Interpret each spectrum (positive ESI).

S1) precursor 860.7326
(88.1134 66),(547.4732 36) C35H63O4+,(549.4856 402) C35H65O4+,(561.4522 15),(563.4644 10),(573.4836 47),(575.5023 120) C37H67O4+,(587.4665 25) C37H63O5+,(589.4885 11),(601.5171 311) C39H69O4+,(603.5343 66) C39H71O4+,(629.5484 14),(843.7036 111) C53H95O7+,(860.7413 1000) C53H98NO7+ precursor
Tentative composition C53H98NO7+. Retention 9.6 min.

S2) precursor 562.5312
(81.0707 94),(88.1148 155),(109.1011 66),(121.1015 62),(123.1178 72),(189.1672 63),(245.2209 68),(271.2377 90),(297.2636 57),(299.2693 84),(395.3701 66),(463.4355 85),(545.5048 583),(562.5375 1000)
Losses from the precursor: NH3 to 545.5048. Tentative formulas, best first: C35H68N3O2+ (score 0.57, explains 51%). If C35H68N3O2+: peaks explained: 545.5048 C35H65N2O2+, 299.2693 C17H35N2O2+, 271.2377 C15H31N2O2+, 123.1178 C9H15+, 121.1015 C9H13+, 109.1011 C8H13+, 81.0707 C6H9+. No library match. Retention 9.6 min.

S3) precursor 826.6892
(161.1333 26) C12H17+,(525.3931 150) C34H53O4+,(527.4091 103) C34H55O4+,(529.4232 123) C34H57O4+,(577.5170 12),(603.5342 573) C39H71O4+,(826.6902 1000) C52H92NO6+ precursor
Tentative composition C52H92NO6+. Retention 9.6 min.

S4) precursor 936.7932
(88.1143 68),(339.2888 64) C21H39O3+,(575.5070 29),(601.5178 88) C39H69O4+,(615.4971 109) C39H67O5+,(623.5010 121) C41H67O4+,(625.5169 1000) C41H69O4+,(627.5331 37),(637.4819 26),(649.5132 27),(919.7354 298)
Ion C60H106NO6+, likely [M+NH4]+ of C60H102O6; structure open. Retention 9.7 min.

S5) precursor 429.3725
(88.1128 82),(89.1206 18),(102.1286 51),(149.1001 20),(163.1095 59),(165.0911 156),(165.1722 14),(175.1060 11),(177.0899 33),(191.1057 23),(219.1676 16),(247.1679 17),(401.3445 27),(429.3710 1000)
The ion is C29H49O2+. Retention 9.8 min.

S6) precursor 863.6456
(88.1132 222),(89.1164 21),(563.4727 23),(564.4722 41),(575.4981 102) C39H68K+,(576.5063 196) C39H69K+•,(577.5173 20),(578.5137 27),(603.5339 360) C39H71O4+,(604.5367 1000) C41H73K+•,(846.6853 20),(846.7294 55),(863.6474 568) C53H92KO6+ precursor
Tentative composition C53H92KO6+. Retention 9.8 min.

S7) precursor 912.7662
(88.1135 45),(339.2882 9),(575.5013 31) C37H67O4+,(577.5161 30) C37H69O4+,(599.5012 16),(601.5159 438) C39H69O4+,(603.5324 389) C39H71O4+,(613.4803 34) C39H65O5+,(615.4963 12),(625.5192 24) C41H69O4+,(877.7297 16),(895.7338 156) C57H99O7+,(912.7692 1000) C57H102NO7+ precursor
Tentative composition C57H102NO7+. Retention 9.8 min.

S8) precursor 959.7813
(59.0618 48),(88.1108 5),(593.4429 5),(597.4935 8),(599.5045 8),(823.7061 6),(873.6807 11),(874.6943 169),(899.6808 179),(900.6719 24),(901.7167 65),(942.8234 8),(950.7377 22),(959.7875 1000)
Tentative composition C61H103N2O6+. Another ion of the same compound would help confirm this. Retention 9.8 min.

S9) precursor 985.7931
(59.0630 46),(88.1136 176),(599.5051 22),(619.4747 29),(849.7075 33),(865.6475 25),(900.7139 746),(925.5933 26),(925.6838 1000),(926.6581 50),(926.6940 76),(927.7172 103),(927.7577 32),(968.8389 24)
The ion is C63H105N2O6+. Another ion of the same compound would help confirm this. Retention 9.9 min.

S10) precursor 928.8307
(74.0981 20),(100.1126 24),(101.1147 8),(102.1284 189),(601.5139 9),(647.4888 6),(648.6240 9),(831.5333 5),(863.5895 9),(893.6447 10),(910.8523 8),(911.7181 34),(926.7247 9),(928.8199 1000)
Tentative composition C59H110NO6+. A better scan would help confirm this. Retention 10.0 min.

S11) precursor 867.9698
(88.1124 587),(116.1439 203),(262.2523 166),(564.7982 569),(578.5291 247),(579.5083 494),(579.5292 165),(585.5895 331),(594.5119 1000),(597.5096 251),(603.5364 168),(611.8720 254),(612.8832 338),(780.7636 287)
By mass alone: 116.1439 C7H18N+, 88.1124 C5H14N+. No confident formula. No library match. Retention 10.0 min.

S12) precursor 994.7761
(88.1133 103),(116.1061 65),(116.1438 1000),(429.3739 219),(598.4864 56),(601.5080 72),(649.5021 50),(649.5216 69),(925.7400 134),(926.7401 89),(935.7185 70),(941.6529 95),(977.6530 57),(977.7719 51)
Tentative composition C65H102NO6+. The selected precursor is its M+2 isotope peak. Retention 10.0 min.

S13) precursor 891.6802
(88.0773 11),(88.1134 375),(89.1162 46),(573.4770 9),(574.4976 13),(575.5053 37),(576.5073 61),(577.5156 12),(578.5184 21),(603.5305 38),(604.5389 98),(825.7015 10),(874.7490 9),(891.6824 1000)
The ion is C55H96KO6+. Another ion of the same compound would help confirm this. Retention 10.0 min.

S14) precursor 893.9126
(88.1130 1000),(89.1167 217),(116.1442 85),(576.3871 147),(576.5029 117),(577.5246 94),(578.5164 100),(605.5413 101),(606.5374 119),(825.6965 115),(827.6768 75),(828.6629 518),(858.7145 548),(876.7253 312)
By mass alone: 116.1442 C7H18N+, 88.1130 C5H14N+. No confident formula. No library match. Retention 10.0 min.

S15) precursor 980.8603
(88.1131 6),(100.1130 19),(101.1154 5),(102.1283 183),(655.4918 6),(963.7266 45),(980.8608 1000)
By mass alone: 102.1283 C6H16N+, 100.1130 C6H14N+. No confident formula. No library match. Retention 10.1 min.

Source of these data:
Organism or sample type: Homo sapiens
Method: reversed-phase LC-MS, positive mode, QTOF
Material: plasma
Clinical group: healthy control
Treatment: rest
Project: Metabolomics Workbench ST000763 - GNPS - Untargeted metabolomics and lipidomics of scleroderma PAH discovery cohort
